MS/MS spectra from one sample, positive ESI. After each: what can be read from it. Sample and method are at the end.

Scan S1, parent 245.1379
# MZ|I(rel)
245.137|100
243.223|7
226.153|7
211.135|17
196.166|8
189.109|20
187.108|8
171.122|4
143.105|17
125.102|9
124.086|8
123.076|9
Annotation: Ion formula probably C12H21O5+. This scan alone may not settle the call. Observed at 2.9 min.

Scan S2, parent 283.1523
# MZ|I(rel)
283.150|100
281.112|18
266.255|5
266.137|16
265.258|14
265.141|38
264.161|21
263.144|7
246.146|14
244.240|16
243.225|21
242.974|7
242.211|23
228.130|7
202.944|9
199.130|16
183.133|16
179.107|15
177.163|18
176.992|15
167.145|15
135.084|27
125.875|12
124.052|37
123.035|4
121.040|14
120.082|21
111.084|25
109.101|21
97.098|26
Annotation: Mass differences fit H2O to 265.141. Small ions: 120.082 C8H10N+, 109.101 C8H13+. Often a marker: 120.082 (phenylalanine immonium); isomers are possible. Formula: undetermined. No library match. Observed at 2.9 min.

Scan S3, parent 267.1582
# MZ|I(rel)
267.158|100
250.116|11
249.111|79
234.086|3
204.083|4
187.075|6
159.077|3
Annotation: Ion formula probably C15H23O4+. This scan alone may not settle the call. Observed at 2.9 min.

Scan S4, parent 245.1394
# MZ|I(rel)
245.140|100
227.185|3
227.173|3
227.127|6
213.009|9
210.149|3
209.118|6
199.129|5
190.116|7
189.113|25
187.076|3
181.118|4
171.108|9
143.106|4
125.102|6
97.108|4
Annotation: Ion formula probably C12H21O5+. This scan alone may not settle the call. Observed at 2.9 min.

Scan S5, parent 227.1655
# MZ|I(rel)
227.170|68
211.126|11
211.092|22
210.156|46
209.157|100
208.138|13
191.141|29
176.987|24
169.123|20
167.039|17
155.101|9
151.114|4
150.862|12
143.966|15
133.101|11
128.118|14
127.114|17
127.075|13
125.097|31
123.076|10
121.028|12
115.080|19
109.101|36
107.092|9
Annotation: Small ions: 125.097 C8H13O+, 109.101 C8H13+. Formula: undetermined. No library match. Observed at 2.9 min.

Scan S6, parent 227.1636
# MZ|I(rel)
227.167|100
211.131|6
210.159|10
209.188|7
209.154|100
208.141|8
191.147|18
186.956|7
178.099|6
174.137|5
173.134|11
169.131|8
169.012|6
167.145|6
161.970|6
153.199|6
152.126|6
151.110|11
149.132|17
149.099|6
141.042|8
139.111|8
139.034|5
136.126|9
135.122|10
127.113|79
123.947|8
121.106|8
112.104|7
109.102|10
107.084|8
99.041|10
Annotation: Mass differences fit H2O to 209.154. Candidate ion formulas, none certain: C13H23O3+ 0.93. Under C13H23O3+: fragment formulas: 211.131 C12H19O3+, 209.154 C13H21O2+, 149.132 C11H17+, 139.111 C9H15O+, 127.113 C8H15O+, 109.102 C8H13+. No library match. Observed at 3.0 min.

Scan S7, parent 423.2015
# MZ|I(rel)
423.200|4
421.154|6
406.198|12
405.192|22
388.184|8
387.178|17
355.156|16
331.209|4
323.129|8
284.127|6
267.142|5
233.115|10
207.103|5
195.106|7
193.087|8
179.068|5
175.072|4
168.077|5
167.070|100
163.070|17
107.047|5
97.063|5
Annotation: [M+H]+ of C22H30O8; best candidate, uncertain: 5,5'-Dimethoxysecoisolariciresinol, COc1cc(CC(CO)C(CO)Cc2cc(OC)c(O)c(OC)c2)cc(OC)c1O. Class: Dibenzylbutane lignans. Estimated probability 0.54. Observed at 3.0 min.
Assigned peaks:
  167.070 C9H11O3+
  193.087 C11H13O3+
  207.103 C12H15O3+
  233.115 C14H17O3+ (C8H14O5 lost)
  267.142 C11H23O7+ (C11H8O lost)
  323.129 C20H19O4+ (C2H12O4 lost)
  355.156 C21H23O5+ (CH8O3 lost)
  387.178 C22H27O6+ (2 H2O lost)
  405.192 C22H29O7+ (H2O lost)
  423.200 C22H31O8+ (precursor)
Possible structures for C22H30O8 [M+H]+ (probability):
  5,5'-Dimethoxysecoisolariciresinol, COc1cc(CC(CO)C(CO)Cc2cc(OC)c(O)c(OC)c2)cc(OC)c1O, p=0.54
  something else, p=0.46

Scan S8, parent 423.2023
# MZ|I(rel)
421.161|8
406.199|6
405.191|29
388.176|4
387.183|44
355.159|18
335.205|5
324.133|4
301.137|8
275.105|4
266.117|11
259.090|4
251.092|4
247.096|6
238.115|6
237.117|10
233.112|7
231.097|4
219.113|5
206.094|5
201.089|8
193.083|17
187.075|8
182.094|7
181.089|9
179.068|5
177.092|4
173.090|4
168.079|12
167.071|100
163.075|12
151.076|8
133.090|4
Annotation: Likely formula C22H30O8 ([M+H]+, ion C22H31O8+). This scan alone may not settle the call. Estimated probability 0.77. Observed at 3.0 min.
Assigned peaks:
  151.076 C9H11O2+
  163.075 C10H11O2+
  167.071 C9H11O3+
  177.092 C11H13O2+
  187.075 C12H11O2+
  247.096 C14H15O4+ (C8H16O4 lost)
  251.092 C13H15O5+ (C9H16O3 lost)
  275.105 C19H15O2+ (C3H16O6 lost)
  405.191 C22H29O7+ (H2O lost)
Possible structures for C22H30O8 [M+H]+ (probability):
  5,5'-Dimethoxysecoisolariciresinol, COc1cc(CC(CO)C(CO)Cc2cc(OC)c(O)c(OC)c2)cc(OC)c1O, p=0.27
  something else, p=0.73

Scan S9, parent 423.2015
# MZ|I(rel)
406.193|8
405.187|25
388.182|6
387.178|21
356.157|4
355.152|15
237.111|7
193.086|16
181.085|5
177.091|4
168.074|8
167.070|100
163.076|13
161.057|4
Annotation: [M+H]+ of C22H30O8; best candidate, uncertain: 5,5'-Dimethoxysecoisolariciresinol, COc1cc(CC(CO)C(CO)Cc2cc(OC)c(O)c(OC)c2)cc(OC)c1O. Class: Dibenzylbutane lignans. Estimated probability 0.58. Observed at 3.0 min.
Assigned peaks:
  163.076 C10H11O2+
  167.070 C9H11O3+
  177.091 C11H13O2+
  181.085 C10H13O3+
  193.086 C11H13O3+
  237.111 C13H17O4+ (C9H14O4 lost)
  355.152 C21H23O5+ (CH8O3 lost)
  387.178 C22H27O6+ (2 H2O lost)
  405.187 C22H29O7+ (H2O lost)
Possible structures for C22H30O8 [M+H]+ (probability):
  5,5'-Dimethoxysecoisolariciresinol, COc1cc(CC(CO)C(CO)Cc2cc(OC)c(O)c(OC)c2)cc(OC)c1O, p=0.58
  something else, p=0.42

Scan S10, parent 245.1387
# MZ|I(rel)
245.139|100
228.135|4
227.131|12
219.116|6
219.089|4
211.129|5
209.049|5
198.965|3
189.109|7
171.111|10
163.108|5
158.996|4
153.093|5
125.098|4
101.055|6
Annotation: Composition C12H21O5+; not identified further. This scan alone may not settle the call. Observed at 3.0 min.

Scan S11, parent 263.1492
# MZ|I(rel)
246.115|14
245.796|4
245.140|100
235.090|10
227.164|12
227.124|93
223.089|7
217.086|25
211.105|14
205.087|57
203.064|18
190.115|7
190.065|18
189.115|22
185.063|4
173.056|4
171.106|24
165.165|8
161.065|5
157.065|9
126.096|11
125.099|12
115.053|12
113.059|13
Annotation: Composition C12H23O6+; not identified further. This scan alone may not settle the call. Observed at 3.0 min.

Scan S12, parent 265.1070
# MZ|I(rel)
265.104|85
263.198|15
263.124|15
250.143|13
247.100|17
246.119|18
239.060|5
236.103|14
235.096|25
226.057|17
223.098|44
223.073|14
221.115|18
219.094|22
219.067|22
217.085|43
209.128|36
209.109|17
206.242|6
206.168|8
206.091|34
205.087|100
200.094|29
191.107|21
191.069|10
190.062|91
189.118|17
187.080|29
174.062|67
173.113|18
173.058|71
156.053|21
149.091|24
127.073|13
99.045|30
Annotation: Likely formula C14H16O5 ([M+H]+, ion C14H17O5+). Observed at 3.0 min.

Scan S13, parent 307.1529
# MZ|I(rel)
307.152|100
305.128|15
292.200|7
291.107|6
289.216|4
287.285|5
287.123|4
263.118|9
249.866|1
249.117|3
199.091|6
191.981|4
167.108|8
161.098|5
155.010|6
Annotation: Ion formula probably C17H23O5+. This scan alone may not settle the call. Observed at 3.0 min.

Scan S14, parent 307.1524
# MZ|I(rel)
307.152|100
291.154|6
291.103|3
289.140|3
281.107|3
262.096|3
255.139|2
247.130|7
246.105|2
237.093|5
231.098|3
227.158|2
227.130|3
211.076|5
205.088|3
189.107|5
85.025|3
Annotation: Ion formula probably C17H23O5+. This scan alone may not settle the call. Observed at 3.1 min.

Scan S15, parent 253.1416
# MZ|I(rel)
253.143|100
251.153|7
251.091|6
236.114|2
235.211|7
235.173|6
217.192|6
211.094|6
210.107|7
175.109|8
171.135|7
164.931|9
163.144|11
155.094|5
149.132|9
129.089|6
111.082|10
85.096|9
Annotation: Mass differences fit NH3 to 236.114, C3H6 to 211.094. Formula: undetermined. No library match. Observed at 3.1 min.

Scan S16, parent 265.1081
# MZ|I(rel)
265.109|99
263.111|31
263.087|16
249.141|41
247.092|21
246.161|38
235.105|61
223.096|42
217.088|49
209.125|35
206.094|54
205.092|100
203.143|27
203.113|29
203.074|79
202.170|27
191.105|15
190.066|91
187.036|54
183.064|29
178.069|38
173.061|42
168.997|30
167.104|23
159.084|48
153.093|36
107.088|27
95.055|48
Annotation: Ion formula probably C14H17O5+. This scan alone may not settle the call. Observed at 3.1 min.

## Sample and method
Organism: Homo sapiens
MS platform: maXis
Study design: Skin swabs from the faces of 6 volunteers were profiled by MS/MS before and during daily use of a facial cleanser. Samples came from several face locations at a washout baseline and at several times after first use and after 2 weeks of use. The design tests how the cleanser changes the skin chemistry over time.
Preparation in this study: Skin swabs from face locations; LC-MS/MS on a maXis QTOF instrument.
Sample metadata: material: facial skin swab; time: day 14, 24 hours after use; treatment: Colgate facial cleanser
Study: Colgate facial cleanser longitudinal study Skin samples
Keywords: Facial cleanser, skin, temporal
Accession: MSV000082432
